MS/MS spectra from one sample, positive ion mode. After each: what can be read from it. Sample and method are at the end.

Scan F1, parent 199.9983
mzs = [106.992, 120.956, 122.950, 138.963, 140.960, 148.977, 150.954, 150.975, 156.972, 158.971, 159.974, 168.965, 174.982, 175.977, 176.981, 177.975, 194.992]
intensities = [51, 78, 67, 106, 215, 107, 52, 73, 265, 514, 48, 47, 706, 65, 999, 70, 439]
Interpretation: Likely inorganic or metal-containing ion. Eluted at 0.0 min.

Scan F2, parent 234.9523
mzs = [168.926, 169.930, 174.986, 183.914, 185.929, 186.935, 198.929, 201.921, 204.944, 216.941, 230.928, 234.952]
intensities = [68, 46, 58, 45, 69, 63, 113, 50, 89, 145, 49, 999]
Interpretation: Likely inorganic or metal-containing ion. Eluted at 0.1 min.

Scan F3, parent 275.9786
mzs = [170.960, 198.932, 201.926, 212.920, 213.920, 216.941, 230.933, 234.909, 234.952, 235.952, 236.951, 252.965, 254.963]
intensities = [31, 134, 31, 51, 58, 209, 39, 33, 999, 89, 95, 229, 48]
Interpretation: Likely inorganic or metal-containing ion. Eluted at 0.1 min.

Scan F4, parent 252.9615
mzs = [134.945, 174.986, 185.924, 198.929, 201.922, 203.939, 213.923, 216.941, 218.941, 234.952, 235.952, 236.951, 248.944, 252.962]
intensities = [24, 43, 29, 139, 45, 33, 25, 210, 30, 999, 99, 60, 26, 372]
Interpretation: Likely inorganic or metal-containing ion. Eluted at 0.1 min.

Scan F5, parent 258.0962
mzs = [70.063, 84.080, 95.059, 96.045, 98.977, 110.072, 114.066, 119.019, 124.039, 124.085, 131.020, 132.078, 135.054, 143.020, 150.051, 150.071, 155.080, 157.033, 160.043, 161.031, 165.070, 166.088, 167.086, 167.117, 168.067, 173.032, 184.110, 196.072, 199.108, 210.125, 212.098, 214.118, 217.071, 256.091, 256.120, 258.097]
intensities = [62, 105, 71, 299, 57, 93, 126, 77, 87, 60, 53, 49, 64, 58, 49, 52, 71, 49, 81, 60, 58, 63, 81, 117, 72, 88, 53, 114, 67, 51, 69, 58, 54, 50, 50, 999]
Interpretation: Tentatively Methyl 2-acetamido-2-deoxy-glucopyranoside, COC1OC(CO)C(O)C(O)C1NC(C)=O or a related isomer (C9H17NO6, [M+Na]+). Likely class: Organooxygen compounds. Another ion of the same compound would help confirm this. Eluted at 0.3 min.
Fragment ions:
  70.063 C4H8N+
  84.080 C5H10N+
  96.045 C5H6NO+
  124.039 C6H6NO2+
  132.078 C7H11NNa+
  150.051 C6H9NNaO2+
  166.088 C9H12NO2+ (loss of H5NaO4)
  168.067 C8H10NO3+ (loss of CH7NaO3)

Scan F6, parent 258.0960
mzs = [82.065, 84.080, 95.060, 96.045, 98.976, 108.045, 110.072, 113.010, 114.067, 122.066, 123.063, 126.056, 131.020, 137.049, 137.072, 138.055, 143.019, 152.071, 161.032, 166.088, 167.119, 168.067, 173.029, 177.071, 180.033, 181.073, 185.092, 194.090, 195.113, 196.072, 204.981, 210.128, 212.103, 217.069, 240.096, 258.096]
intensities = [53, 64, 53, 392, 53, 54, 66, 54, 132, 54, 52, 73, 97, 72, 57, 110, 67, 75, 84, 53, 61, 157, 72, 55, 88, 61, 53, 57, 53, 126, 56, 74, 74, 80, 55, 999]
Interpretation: Tentatively Methyl 2-acetamido-2-deoxy-glucopyranoside, COC1OC(CO)C(O)C(O)C1NC(C)=O or a related isomer (C9H17NO6, [M+Na]+). Another ion of the same compound would help confirm this. Eluted at 0.3 min.
Fragment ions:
  82.065 C5H8N+
  84.080 C5H10N+
  96.045 C5H6NO+
  108.045 C6H6NO+
  126.056 C6H8NO2+
  138.055 C7H8NO2+
  152.071 C8H10NO2+
  166.088 C9H12NO2+ (loss of H5NaO4)
  168.067 C8H10NO3+ (loss of CH7NaO3)
  258.096 C9H17NNaO6+ (precursor)

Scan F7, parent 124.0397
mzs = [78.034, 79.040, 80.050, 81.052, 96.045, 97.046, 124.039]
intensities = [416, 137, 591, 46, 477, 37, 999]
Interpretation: [M+H]+ of C6H5NO2, probably nicotinic acid, O=C(O)c1cccnc1. Likely class: Pyridines and derivatives. Eluted at 0.3 min.
Fragment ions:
  78.034 C5H4N+ (loss of CH2O2)
  80.050 C5H6N+ (loss of CO2)
  96.045 C5H6NO+ (loss of CO)
  124.039 C6H6NO2+ (precursor)
Ranked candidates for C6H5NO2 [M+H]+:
  89% nicotinic acid, O=C(O)c1cccnc1
  11% none of these

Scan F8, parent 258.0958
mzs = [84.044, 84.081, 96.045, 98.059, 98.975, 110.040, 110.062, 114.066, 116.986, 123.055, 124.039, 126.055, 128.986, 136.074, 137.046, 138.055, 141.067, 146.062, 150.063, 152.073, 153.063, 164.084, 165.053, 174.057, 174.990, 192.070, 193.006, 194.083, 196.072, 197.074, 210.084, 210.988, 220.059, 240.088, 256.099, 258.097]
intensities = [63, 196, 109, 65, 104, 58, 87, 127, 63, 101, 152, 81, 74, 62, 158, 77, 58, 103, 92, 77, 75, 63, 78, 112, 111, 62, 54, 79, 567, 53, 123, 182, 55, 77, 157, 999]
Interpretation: Tentatively Methyl 2-acetamido-2-deoxy-glucopyranoside, COC1OC(CO)C(O)C(O)C1NC(C)=O or a related isomer (C9H17NO6, [M+Na]+). Likely class: Organooxygen compounds. Another ion of the same compound would help confirm this. Eluted at 0.4 min.
Fragment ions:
  84.044 C4H6NO+
  84.081 C5H10N+
  96.045 C5H6NO+
  110.062 C6H8NO+
  126.055 C6H8NO2+
  137.046 C4H9O5+
  138.055 C7H8NO2+
  258.097 C9H17NNaO6+ (precursor)

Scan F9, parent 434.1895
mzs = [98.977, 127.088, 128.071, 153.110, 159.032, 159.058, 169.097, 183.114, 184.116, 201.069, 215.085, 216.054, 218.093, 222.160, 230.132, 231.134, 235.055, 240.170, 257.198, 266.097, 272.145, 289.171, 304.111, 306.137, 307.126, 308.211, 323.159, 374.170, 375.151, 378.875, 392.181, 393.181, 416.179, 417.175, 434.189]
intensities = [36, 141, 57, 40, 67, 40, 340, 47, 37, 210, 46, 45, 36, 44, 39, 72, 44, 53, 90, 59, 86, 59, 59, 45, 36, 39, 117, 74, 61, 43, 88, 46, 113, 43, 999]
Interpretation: Likely formula C17H31N5O4S2 ([M+H]+, ion C17H32N5O4S2+). A better scan would help confirm this. Eluted at 0.6 min.
Fragment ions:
  127.088 C6H11N2O+
  128.071 C6H10NO2+
  159.058 C6H11N2OS+
  169.097 C8H13N2O2+
  183.114 C9H15N2O2+
  184.116 C10H18NS+
  218.093 C11H12N3O2+
  222.160 C12H20N3O+
  230.132 C10H20N3OS+
  231.134 C10H19N2O4+
  240.170 C12H22N3O2+
  257.198 C12H25N4O2+
  272.145 C12H22N3O2S+
  289.171 C12H25N4O2S+
  306.137 C14H20N5OS+
  323.159 C12H27N4O2S2+
  374.170 C15H28N5O2S2+ (loss of C2H4O2)
  375.151 C15H27N4O3S2+ (loss of C2H5NO)
  392.181 C15H30N5O3S2+ (loss of C2H2O)
  416.179 C17H30N5O3S2+ (loss of H2O)
  434.189 C17H32N5O4S2+ (precursor)

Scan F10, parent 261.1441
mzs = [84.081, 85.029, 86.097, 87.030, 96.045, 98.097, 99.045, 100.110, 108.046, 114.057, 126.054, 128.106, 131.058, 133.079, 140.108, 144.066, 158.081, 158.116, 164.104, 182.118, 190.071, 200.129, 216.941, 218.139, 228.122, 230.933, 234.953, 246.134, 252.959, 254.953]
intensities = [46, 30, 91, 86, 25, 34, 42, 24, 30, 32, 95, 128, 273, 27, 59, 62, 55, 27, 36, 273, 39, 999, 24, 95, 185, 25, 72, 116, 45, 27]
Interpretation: Tentative composition C11H21N2O5+. Eluted at 0.6 min.
Fragment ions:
  84.081 C5H10N+
  86.097 C5H12N+
  99.045 C5H7O2+
  126.054 C6H8NO2+
  128.106 C7H14NO+
  140.108 C8H14NO+
  144.066 C6H10NO3+
  158.081 C7H12NO3+
  182.118 C10H16NO2+ (loss of CH5NO3)
  200.129 C10H18NO3+ (loss of CH3NO2)
  218.139 C10H20NO4+ (loss of HNCO)

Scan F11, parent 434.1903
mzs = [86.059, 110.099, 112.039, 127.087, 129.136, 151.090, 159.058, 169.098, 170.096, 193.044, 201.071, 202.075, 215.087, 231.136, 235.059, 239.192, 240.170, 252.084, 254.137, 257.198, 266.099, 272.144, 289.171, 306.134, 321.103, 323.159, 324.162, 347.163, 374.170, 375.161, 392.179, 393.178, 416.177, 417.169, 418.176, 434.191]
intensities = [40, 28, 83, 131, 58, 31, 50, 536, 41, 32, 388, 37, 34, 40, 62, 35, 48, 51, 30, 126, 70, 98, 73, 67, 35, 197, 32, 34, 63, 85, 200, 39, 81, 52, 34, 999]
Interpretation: Likely formula C17H31N5O4S2 ([M+H]+, ion C17H32N5O4S2+). Eluted at 0.7 min.
Fragment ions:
  86.059 C4H8NO+
  112.039 C5H6NO2+
  127.087 C6H11N2O+
  151.090 C5H15N2OS+
  159.058 C6H11N2OS+
  169.098 C8H13N2O2+
  170.096 C12H12N+
  193.044 C9H9N2OS+
  240.170 C12H22N3O2+
  257.198 C12H25N4O2+
  272.144 C12H22N3O2S+
  289.171 C12H25N4O2S+
  321.103 C11H21N4O3S2+
  323.159 C12H27N4O2S2+
  374.170 C15H28N5O2S2+ (loss of C2H4O2)
  392.179 C15H30N5O3S2+ (loss of C2H2O)
  416.177 C17H30N5O3S2+ (loss of H2O)
  434.191 C17H32N5O4S2+ (precursor)

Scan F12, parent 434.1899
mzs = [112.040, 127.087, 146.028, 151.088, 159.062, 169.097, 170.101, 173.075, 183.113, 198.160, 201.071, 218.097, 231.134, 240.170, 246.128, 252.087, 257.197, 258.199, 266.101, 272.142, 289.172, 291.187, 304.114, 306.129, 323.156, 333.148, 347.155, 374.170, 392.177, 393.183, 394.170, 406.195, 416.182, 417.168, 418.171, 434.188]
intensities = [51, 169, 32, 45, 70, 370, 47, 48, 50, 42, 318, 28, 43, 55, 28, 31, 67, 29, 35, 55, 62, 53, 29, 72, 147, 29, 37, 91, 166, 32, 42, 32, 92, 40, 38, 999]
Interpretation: Likely formula C17H31N5O4S2 ([M+H]+, ion C17H32N5O4S2+). A better scan would help confirm this. Eluted at 0.7 min.
Fragment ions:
  112.040 C5H6NO2+
  127.087 C6H11N2O+
  146.028 C5H8NO2S+
  151.088 C8H11N2O+
  169.097 C8H13N2O2+
  173.075 C7H13N2OS+
  183.113 C9H15N2O2+
  198.160 C10H20N3O+
  231.134 C10H19N2O4+
  240.170 C12H22N3O2+
  246.128 C10H20N3O2S+
  289.172 C12H25N4O2S+
  291.187 C12H27N4O2S+
  374.170 C15H28N5O2S2+ (loss of C2H4O2)
  392.177 C15H30N5O3S2+ (loss of C2H2O)
  406.195 C16H32N5O3S2+ (loss of CO)
  416.182 C17H30N5O3S2+ (loss of H2O)
  417.168 C17H29N4O4S2+ (loss of NH3)
  434.188 C17H32N5O4S2+ (precursor)

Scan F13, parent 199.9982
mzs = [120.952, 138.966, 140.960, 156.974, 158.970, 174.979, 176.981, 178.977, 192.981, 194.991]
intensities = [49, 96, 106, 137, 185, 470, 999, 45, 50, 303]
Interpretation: Likely inorganic or metal-containing ion. Eluted at 0.9 min.

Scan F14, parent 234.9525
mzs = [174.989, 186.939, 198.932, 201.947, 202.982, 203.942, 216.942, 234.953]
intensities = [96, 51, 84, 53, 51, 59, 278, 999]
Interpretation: Likely inorganic or metal-containing ion. Eluted at 1.0 min.

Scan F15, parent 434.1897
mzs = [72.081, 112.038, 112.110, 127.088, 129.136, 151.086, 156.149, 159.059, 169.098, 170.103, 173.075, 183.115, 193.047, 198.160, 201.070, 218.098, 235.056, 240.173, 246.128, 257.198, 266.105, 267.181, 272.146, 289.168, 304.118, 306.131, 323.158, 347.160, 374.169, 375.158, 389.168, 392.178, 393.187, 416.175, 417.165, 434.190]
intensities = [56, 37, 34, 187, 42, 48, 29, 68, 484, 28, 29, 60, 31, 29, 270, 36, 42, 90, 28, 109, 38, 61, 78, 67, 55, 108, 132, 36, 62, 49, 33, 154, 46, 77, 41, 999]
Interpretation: Likely formula C17H31N5O4S2 ([M+H]+, ion C17H32N5O4S2+). A better scan would help confirm this. Eluted at 1.0 min.
Fragment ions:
  72.081 C4H10N+
  112.038 C5H6NO2+
  112.110 C7H14N+
  127.088 C6H11N2O+
  151.086 C8H11N2O+
  156.149 C8H18N3+
  159.059 C6H11N2OS+
  169.098 C8H13N2O2+
  173.075 C7H13N2OS+
  183.115 C14H15+
  198.160 C10H20N3O+
  240.173 C12H22N3O2+
  246.128 C10H20N3O2S+
  257.198 C12H25N4O2+
  272.146 C12H22N3O2S+
  304.118 C12H22N3O2S2+
  323.158 C12H27N4O2S2+
  347.160 C14H27N4O2S2+ (loss of C3H5NO2)
  374.169 C15H28N5O2S2+ (loss of C2H4O2)
  389.168 C16H29N4O3S2+ (loss of CH3NO)
  392.178 C15H30N5O3S2+ (loss of C2H2O)
  416.175 C17H30N5O3S2+ (loss of H2O)
  417.165 C17H29N4O4S2+ (loss of NH3)
  434.190 C17H32N5O4S2+ (precursor)

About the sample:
Sample origin: Mus musculus
Instrument: maXis
Preparation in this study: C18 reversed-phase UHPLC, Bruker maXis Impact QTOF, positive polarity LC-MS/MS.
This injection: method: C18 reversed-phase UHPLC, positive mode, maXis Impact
Project: SEED - Role of type I and type II natural killer T (NKT) cells in NASH (Non-alcoholic steatohepatitis)
Tags: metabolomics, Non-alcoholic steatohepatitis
